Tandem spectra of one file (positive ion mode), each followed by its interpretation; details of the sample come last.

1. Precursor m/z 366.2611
strong (>30%): 91.0539 [C7H7+] 237.1155
medium (5-30%): 92.0626 111.0474 147.0670 [C6H11O4+] 219.1038 220.0955 238.1182 241.1854 267.1195 322.0935 349.2398 [C21H33O4+ (loss of NH3)] 351.2115
weak (<5%): 91.0241 219.0165 219.0807 235.9579 241.2457 306.2702 307.1608 317.6768 349.3037
Call: Tentative composition C21H36NO4+. Estimated probability 0.86. Retention 7.2 min.

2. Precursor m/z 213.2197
strong (>30%): 213.2194 [C14H29O+ (precursor)]
medium (5-30%): 83.0713 83.0845 [C6H11+] 97.1007 [C7H13+] 110.1075 111.1165 [C8H15+] 125.1333 [C9H17+ (loss of C5H12O)] 139.1489 [C10H19+ (loss of C4H10O)] 151.0105 211.1480
weak (<5%): 112.0945 126.1311 140.9984 149.0117 177.0863
Call: Likely formula C14H28O ([M+H]+, ion C14H29O+). Estimated probability 0.84. Retention 7.2 min.

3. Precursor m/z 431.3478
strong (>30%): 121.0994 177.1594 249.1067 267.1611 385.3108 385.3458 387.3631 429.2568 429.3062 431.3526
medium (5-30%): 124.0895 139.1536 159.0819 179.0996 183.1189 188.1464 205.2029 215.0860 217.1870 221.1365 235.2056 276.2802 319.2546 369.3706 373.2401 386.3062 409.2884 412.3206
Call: Tentative composition C28H47O3+. A better scan would help confirm this. Some main peaks are unassigned, so the spectrum may be mixed. Retention 7.4 min.

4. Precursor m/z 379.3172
strong (>30%): 361.3122 [C24H41O2+ (loss of H2O)]
medium (5-30%): 95.0874 135.0703 151.1469 [C11H19+] 153.0931 157.1082 160.1141 161.1063 161.1379 165.0829 169.1149 187.1505 193.0509 193.1203 195.1431 219.1018 235.1741 249.1869 [C16H25O2+] 250.1872 291.0941 293.1358 315.3085 [C23H39+ (loss of CH2O2 + H2O)] 318.1870 321.2054 343.3008 [C24H39O+ (loss of 2 H2O)] 362.3112 377.1901 377.2254
Call: Tentative composition C24H43O3+. Estimated probability 0.84. Retention 7.5 min.
Candidates for C24H42O3 [M+H]+, with the chance of each: CCCCCc1oc(CCCCCCCCCCCCC(=O)O)c(C)c1C (15%); not listed (85%)

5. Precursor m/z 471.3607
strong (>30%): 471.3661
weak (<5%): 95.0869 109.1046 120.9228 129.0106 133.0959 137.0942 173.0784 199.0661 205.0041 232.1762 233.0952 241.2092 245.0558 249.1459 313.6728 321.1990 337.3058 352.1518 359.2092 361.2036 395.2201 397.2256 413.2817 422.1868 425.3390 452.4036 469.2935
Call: Small ions: 133.0959 C5H13N2O2+, 95.0869 C7H11+. Retention 7.6 min.

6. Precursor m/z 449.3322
strong (>30%): 127.1123 [C8H15O+]
medium (5-30%): 83.0845 [C6H11+] 98.9833 [H4O4P+] 109.1024 [C8H13+] 110.1066 113.1314 [C8H17+] 128.1147 139.1133 [C9H15O+] 172.0244 183.0566 194.1151 223.0910 223.1385 225.1149 226.0301 229.1172 251.0888 265.1714 281.1327 292.2071 295.1613 387.1922 389.3356 447.3517 449.3306
weak (<5%): 207.0289 279.1845 327.3018
Call: Likely formula C24H49O5P ([M+H]+, ion C24H50O5P+). Another ion of the same compound would help confirm this. Estimated probability 0.88. Retention 7.7 min.

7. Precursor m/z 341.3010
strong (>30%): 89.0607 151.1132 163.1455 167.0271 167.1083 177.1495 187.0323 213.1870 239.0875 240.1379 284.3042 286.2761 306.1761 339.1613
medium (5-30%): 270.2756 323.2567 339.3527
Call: Tentative composition C21H41O3+. Another ion of the same compound would help confirm this. Retention 7.7 min.

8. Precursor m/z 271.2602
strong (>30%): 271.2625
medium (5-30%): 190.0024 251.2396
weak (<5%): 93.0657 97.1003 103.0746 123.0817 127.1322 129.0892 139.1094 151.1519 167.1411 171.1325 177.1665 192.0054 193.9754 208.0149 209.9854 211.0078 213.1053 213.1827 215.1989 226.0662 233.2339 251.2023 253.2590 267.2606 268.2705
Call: Tentative composition C17H35O2+. Retention 7.7 min.

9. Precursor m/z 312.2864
strong (>30%): 271.2613 [C17H35O2+ (loss of C2H3N)]
medium (5-30%): 81.0692 [C6H9+] 83.0856 [C6H11+] 123.1171 [C9H15+] 125.1296 137.1323 [C10H17+] 138.1378 143.1553 147.0839 157.1082 163.1473 [C12H19+] 166.1709 205.1628 219.2137 239.2244 253.2556 [C17H33O+ (loss of C2H5NO)] 269.2116 272.2650 277.2494 289.2717 310.2627 310.3189
weak (<5%): 143.0540 165.1329 201.1767 253.1412 272.0261 290.7812
Call: Tentative composition C19H38NO2+. Estimated probability 0.82. Retention 7.7 min.

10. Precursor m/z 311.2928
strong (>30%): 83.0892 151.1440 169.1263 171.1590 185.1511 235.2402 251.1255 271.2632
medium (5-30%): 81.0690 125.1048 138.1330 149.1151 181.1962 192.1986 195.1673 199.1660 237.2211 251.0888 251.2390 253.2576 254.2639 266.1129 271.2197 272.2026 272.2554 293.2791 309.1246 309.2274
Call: Tentative composition C20H39O2+. Some main peaks are unassigned, so the spectrum may be mixed. Retention 7.8 min.

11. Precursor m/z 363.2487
strong (>30%): 99.1162 [C7H15+] 149.0236 [C8H5O3+] 247.1343 [C15H19O3+]
medium (5-30%): 100.1186 150.0277 167.0327 [C8H7O4+] 265.1460 [C15H21O4+ (loss of C7H14)] 266.1419 363.2539 [C22H35O4+ (precursor)]
weak (<5%): 83.0853 91.0536 95.0839 103.0381 [C4H7O3+] 151.1161 162.1341 166.9712 168.0352 169.0420 177.0249 335.2783 361.1552 361.3374
Call: [M+H]+ of C22H34O4; a weak lead is Diheptyl phthalate, CCCCCCCOC(=O)c1ccccc1C(=O)OCCCCCCC or something close to it. Likely class: Benzene and substituted derivatives. Estimated probability 0.64. Retention 7.8 min.
Candidates for C22H34O4 [M+H]+, with the chance of each: Diisoheptyl phthalate, CC(C)CCCCOC(=O)c1ccccc1C(=O)OCCCCC(C)C (24%); Diheptyl phthalate, CCCCCCCOC(=O)c1ccccc1C(=O)OCCCCCCC (13%); bis(4-methylhexyl) benzene-1,2-dicarboxylate, CCC(C)CCCOC(=O)c1ccccc1C(=O)OCCCC(C)CC (8%); bis(4,4-dimethylpentyl) benzene-1,2-dicarboxylate, CC(C)(C)CCCOC(=O)c1ccccc1C(=O)OCCCC(C)(C)C (6%); bis(2,4-dimethylpentan-3-yl) benzene-1,2-dicarboxylate, CC(C)C(OC(=O)c1ccccc1C(=O)OC(C(C)C)C(C)C)C(C)C (4%); not listed (45%)

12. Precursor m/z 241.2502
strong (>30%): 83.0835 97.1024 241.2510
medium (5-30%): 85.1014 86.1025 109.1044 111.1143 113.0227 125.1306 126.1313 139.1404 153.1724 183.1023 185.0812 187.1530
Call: Tentative composition C16H33O+. Retention 7.8 min.

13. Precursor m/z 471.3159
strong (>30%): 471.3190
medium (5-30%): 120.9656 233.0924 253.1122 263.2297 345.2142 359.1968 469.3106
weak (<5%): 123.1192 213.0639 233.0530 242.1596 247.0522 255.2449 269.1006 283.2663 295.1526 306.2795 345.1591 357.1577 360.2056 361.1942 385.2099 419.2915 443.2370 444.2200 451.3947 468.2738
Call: Tentative composition C24H49NaO5P+. Retention 7.9 min.

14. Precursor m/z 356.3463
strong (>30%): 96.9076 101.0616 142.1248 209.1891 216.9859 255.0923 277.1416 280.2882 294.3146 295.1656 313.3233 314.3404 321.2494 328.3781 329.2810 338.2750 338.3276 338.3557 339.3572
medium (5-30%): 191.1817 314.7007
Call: Tentative composition C22H46NO2+. A better scan would help confirm this. Retention 8.3 min.

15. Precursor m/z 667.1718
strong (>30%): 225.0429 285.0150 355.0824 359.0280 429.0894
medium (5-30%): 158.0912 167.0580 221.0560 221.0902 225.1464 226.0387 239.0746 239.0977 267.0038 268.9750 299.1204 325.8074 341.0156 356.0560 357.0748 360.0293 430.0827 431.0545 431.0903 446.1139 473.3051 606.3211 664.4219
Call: Likely siloxane background ion. A better scan would help confirm this. Estimated probability 0.93. Retention 8.5 min.

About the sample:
Organism: Staphylococcus aureus
Acquired on: maXis
Preparation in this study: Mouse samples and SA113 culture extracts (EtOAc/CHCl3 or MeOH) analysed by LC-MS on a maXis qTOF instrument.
This injection: strain: SA113; extract: ethyl acetate/chloroform
Project: Staphylococcus aureus SA113 - Mice atopic dermatitis experiments
